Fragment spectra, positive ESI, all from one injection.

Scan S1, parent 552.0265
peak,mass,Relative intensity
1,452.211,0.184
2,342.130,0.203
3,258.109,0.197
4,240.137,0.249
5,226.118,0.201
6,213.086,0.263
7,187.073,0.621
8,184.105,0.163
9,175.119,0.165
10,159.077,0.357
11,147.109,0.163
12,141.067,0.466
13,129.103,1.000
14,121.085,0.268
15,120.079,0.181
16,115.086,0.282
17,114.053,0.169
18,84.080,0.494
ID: Low-mass fragments fit 121.085 C5H13O3+, 115.086 C5H11N2O+, 84.080 C5H10N+. Often a marker: 84.080 (lysine or pipecolate immonium); isomers are possible. It comes off at 3.4 min.

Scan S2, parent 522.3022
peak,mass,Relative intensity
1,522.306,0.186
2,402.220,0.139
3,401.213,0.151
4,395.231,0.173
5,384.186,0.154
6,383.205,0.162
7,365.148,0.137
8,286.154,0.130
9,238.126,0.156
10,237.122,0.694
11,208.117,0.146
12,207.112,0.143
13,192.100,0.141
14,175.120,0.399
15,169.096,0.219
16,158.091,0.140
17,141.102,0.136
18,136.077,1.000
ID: Unknown. It comes off at 3.0 min.

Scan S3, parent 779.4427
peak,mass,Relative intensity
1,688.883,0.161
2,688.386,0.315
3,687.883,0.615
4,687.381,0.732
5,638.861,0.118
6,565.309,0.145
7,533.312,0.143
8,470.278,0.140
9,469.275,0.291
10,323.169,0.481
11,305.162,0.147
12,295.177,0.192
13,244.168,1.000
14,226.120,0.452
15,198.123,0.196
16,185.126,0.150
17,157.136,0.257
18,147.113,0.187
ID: Unknown. It comes off at 3.7 min.

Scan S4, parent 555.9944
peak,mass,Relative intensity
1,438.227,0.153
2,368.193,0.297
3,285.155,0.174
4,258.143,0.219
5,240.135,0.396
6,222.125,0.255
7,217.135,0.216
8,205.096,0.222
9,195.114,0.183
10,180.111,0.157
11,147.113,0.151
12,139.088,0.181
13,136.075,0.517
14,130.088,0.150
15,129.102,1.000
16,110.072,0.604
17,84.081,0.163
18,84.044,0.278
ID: Low-mass fragments fit 84.081 C5H10N+. Often a marker: 84.081 (lysine or pipecolate immonium); isomers are possible. It comes off at 2.6 min.

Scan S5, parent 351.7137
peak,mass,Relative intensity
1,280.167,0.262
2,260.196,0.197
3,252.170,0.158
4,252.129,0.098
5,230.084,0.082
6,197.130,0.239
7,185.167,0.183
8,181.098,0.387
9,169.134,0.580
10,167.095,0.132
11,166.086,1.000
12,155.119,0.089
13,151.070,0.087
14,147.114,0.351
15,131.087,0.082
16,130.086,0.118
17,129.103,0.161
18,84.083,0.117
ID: Unassigned. It comes off at 2.5 min.

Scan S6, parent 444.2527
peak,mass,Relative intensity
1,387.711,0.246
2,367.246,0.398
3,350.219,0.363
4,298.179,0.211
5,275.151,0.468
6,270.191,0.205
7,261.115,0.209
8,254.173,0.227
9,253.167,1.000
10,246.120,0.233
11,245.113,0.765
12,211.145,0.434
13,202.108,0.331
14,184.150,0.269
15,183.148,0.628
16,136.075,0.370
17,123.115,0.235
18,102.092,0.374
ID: No confident match or formula. It comes off at 3.2 min.

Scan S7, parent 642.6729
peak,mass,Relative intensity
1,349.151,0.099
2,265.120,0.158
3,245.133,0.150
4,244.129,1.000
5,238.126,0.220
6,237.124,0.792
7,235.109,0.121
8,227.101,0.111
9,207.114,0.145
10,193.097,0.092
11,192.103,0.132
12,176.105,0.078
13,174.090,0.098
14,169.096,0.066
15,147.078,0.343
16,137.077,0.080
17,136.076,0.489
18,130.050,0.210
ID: Unknown. It comes off at 3.2 min.

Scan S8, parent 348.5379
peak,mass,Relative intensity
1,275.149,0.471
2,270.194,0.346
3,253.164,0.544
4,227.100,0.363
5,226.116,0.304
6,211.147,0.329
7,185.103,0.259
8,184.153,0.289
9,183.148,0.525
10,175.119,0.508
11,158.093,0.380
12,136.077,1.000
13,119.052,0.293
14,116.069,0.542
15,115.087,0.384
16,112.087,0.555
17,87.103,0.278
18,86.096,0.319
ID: Low-mass fragments fit 115.087 C5H11N2O+, 86.096 C5H12N+. Often a marker: 86.096 (leucine or isoleucine immonium); isomers are possible. It comes off at 2.9 min.

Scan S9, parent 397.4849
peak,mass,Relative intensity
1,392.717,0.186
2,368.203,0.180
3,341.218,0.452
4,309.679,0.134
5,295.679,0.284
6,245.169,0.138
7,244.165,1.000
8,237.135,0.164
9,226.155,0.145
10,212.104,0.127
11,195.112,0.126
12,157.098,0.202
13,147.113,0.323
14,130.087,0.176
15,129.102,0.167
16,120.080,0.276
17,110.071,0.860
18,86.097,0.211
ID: Low-mass fragments fit 86.097 C5H12N+. Often a marker: 86.097 (leucine or isoleucine immonium); isomers are possible. It comes off at 3.3 min.

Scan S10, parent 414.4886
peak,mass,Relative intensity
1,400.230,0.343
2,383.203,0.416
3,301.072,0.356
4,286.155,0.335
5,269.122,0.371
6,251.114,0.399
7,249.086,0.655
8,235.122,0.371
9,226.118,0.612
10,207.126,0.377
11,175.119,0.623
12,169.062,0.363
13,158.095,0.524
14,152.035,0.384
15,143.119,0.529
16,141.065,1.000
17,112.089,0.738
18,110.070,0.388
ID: Unassigned. It comes off at 2.7 min.

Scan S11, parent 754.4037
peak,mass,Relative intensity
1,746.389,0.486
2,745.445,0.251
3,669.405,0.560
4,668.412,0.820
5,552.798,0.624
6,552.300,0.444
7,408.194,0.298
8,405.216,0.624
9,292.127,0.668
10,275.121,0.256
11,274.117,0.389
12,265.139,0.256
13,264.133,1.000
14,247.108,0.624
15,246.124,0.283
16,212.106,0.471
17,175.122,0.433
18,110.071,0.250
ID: Unassigned. It comes off at 3.0 min.

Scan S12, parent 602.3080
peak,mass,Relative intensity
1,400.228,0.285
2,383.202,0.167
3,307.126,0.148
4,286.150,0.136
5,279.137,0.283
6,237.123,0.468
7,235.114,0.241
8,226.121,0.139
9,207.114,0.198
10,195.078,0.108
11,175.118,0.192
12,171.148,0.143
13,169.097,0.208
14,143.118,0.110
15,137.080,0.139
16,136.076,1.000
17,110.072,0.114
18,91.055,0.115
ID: Unknown. It comes off at 3.1 min.

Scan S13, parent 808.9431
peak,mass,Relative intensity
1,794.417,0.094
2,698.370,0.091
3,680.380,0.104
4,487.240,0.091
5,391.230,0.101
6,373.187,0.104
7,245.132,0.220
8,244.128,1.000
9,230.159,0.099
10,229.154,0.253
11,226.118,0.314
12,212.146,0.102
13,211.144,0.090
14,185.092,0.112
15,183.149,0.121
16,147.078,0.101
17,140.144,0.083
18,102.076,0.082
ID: Low-mass fragments fit 140.144 C9H18N+. It comes off at 3.7 min.

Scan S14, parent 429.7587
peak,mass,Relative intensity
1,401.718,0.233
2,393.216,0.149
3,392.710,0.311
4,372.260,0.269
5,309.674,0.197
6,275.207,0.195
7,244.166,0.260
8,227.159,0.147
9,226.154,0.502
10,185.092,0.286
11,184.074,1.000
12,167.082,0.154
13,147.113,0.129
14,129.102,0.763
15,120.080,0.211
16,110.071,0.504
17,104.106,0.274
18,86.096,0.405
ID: Low-mass fragments fit 104.106 C5H14NO+, 86.096 C5H12N+. Often a marker: 104.106 (choline); isomers are possible. It comes off at 3.1 min.

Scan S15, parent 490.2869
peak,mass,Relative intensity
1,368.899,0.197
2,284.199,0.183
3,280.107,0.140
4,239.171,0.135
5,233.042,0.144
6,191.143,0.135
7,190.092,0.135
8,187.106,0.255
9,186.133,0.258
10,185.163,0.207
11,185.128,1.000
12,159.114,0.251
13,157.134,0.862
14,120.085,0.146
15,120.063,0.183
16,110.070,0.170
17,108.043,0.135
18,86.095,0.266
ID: Low-mass fragments fit 86.095 C5H12N+. Often a marker: 86.095 (leucine or isoleucine immonium); isomers are possible. It comes off at 2.5 min.

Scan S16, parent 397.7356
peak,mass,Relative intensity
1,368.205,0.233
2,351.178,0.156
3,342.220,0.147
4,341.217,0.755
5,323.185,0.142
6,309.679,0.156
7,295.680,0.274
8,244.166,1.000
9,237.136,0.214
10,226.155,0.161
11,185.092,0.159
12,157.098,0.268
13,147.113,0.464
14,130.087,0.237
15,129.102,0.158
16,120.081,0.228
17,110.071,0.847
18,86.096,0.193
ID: Low-mass fragments fit 120.081 C8H10N+, 86.096 C5H12N+. Often a marker: 120.081 (phenylalanine immonium), 86.096 (leucine or isoleucine immonium); isomers are possible. It comes off at 3.2 min.

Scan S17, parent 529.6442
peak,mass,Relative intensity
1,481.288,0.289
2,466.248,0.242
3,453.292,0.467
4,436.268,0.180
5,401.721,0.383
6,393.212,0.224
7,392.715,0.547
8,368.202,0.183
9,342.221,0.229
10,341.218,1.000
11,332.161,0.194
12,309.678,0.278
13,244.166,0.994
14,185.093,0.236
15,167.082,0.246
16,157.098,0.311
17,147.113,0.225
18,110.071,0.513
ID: No confident match or formula. It comes off at 3.3 min.

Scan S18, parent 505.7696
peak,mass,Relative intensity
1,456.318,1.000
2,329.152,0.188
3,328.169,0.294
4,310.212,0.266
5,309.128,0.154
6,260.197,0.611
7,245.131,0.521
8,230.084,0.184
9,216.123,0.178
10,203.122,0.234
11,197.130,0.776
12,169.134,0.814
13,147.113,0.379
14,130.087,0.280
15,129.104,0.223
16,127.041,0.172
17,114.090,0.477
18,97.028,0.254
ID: Low-mass fragments fit 129.104 C6H13N2O+. It comes off at 3.6 min.

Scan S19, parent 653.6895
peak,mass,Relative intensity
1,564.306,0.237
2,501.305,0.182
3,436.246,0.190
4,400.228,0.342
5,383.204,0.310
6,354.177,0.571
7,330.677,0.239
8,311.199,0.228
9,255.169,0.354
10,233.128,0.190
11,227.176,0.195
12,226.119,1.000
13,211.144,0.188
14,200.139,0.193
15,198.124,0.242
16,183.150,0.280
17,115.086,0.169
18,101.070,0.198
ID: Low-mass fragments fit 115.086 C5H11N2O+, 101.070 C4H9N2O+. It comes off at 4.0 min.

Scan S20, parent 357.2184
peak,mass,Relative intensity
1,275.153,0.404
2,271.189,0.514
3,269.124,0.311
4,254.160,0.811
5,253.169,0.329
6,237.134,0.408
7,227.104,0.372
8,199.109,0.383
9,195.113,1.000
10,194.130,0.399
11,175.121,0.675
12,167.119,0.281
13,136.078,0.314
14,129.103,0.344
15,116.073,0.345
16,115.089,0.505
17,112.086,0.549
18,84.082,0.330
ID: Low-mass fragments fit 84.082 C5H10N+. Often a marker: 84.082 (lysine or pipecolate immonium); isomers are possible. It comes off at 2.9 min.

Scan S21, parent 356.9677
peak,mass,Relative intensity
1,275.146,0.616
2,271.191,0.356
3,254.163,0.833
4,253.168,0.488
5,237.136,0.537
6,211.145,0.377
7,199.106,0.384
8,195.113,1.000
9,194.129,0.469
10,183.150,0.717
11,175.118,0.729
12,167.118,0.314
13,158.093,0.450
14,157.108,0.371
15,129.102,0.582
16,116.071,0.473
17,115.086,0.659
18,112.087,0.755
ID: Low-mass fragments fit 116.071 C5H10NO2+, 115.086 C5H11N2O+. It comes off at 2.9 min.

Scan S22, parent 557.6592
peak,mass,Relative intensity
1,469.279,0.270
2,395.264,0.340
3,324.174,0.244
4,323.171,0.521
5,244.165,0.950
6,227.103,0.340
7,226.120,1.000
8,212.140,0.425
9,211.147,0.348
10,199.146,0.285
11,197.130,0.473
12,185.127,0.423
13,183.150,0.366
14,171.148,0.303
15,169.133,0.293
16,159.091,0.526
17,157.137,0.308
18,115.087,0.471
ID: Low-mass fragments fit 115.087 C5H11N2O+. It comes off at 3.9 min.

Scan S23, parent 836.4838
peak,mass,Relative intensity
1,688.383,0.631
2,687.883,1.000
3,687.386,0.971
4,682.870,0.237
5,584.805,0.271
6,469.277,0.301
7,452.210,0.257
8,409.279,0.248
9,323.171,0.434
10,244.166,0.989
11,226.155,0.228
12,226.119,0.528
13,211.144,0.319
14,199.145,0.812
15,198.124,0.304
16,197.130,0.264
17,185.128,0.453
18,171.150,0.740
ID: No annotation. It comes off at 3.9 min.

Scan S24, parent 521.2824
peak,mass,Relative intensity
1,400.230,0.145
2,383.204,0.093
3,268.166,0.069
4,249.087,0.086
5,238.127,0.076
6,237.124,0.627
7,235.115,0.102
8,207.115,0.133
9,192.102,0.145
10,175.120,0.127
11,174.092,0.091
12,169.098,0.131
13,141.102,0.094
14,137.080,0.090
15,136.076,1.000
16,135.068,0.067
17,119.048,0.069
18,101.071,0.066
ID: Low-mass fragments fit 101.071 C4H9N2O+. It comes off at 3.0 min.

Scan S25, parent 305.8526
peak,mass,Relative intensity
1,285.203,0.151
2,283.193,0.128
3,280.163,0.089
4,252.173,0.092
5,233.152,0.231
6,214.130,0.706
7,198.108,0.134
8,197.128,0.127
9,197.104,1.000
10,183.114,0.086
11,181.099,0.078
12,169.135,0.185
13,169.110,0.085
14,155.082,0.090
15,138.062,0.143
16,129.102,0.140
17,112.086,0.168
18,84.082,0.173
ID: Low-mass fragments fit 84.082 C5H10N+. Often a marker: 84.082 (lysine or pipecolate immonium); isomers are possible. It comes off at 2.3 min.

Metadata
Source: Homo sapiens
Mass spectrometer: maXis
Run details: material: breast milk; method: RPLC positive mode, maXis impact HD
Title: human breast milk metabolomics (positive mode)
Repository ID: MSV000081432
